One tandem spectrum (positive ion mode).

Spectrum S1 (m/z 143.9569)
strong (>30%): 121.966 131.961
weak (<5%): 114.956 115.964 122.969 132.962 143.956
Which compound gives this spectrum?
Likely inorganic or metal-containing ion. A better scan would help confirm this. Elutes at 10.3 min.
